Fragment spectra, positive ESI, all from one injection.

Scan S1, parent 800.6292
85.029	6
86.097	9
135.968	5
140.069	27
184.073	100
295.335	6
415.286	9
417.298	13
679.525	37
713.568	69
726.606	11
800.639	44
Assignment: By mass alone: 86.097 C5H12N+, 85.029 C4H5O2+. Elutes at 590 s.

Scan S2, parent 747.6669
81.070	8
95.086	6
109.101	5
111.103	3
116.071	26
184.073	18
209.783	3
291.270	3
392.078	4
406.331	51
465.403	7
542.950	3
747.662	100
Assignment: By mass alone: 116.071 C5H10NO2+, 109.101 C8H13+, 95.086 C7H11+, 81.070 C6H9+. Elutes at 586 s.

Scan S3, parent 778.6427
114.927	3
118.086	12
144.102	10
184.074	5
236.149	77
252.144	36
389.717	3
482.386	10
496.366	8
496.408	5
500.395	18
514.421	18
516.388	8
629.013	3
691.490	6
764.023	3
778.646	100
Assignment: By mass alone: 144.102 C7H14NO2+, 118.086 C5H12NO2+. Elutes at 589 s.

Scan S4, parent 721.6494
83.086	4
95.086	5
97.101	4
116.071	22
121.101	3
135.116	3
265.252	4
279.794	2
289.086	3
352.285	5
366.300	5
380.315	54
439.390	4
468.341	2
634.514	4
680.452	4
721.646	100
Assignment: By mass alone: 135.116 C10H15+, 116.071 C5H10NO2+, 97.101 C7H13+, 95.086 C7H11+, 83.086 C6H11+. Elutes at 587 s.

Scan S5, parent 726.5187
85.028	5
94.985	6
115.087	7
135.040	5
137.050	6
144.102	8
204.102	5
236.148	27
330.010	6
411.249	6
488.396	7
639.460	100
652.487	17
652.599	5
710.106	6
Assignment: By mass alone: 115.087 C5H11N2O+, 85.028 C4H5O2+. Elutes at 586 s.

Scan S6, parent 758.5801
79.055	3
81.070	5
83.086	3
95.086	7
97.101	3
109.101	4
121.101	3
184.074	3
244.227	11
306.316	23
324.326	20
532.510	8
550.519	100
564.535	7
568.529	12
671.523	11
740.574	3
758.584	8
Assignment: Tentative formulas, best first: C42H80NO10+ 0.34. By mass alone: 95.086 C7H11+. Elutes at 588 s.

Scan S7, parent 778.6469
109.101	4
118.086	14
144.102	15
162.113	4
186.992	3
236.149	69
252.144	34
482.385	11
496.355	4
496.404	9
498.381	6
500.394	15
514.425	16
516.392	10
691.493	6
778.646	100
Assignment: By mass alone: 162.113 C7H16NO3+, 118.086 C5H12NO2+, 109.101 C8H13+. Elutes at 589 s.

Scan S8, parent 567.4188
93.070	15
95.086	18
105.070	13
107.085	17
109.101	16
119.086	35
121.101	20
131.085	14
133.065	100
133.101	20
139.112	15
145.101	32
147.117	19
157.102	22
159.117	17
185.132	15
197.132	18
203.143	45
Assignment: Tentatively 4'-hydroxyechinenone, CC(C=CC=C(C)C=CC1=C(C)C(=O)CCC1(C)C)=CC=CC=C(C)C=CC=C(C)C=CC1=C(C)C(O)CCC1(C)C or a related isomer (C40H54O2, [M+H]+). Likely class: Prenol lipids. Elutes at 588 s.
Peak assignments: 93.070: C7H9+; 95.086: C7H11+; 105.070: C8H9+; 107.085: C8H11+; 109.101: C8H13+; 119.086: C9H11+; 121.101: C9H13+; 131.085: C10H11+; 133.065: C9H9O+; 133.101: C10H13+; 139.112: C9H15O+; 145.101: C11H13+; 147.117: C11H15+; 157.102: C12H13+; 159.117: C12H15+; 185.132: C14H17+; 197.132: C15H17+; 203.143: C14H19O+
Chance of each structure for C40H54O2 [M+H]+: 3'-Hydroxyechinenone, CC(C=CC=C(C)C=CC1=C(C)CC(O)CC1(C)C)=CC=CC=C(C)C=CC=C(C)C=CC1=C(C)C(=O)CCC1(C)C: 0.17; 4'-hydroxyechinenone, CC(C=CC=C(C)C=CC1=C(C)C(=O)CCC1(C)C)=CC=CC=C(C)C=CC=C(C)C=CC1=C(C)C(O)CCC1(C)C: 0.10; CC(C=CC=C(C)C=CC1=C(C)C(=O)CCC1(C)C)=CC=CC=C(C)C=CC=C(C)C=CC1=C(C)CCC(O)C1(C)C: 0.04; not listed: 0.69

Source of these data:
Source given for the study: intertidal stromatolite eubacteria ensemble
MS platform: Q Exactive
Preparation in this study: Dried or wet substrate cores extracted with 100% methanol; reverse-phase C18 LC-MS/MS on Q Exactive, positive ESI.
Sample metadata: method: C18 reverse phase, positive ESI, Q Exactive; setting: Lower of pool; material: stromatolite substrate core; extract: methanol (100%); core depth: middle; time: day 1
Study: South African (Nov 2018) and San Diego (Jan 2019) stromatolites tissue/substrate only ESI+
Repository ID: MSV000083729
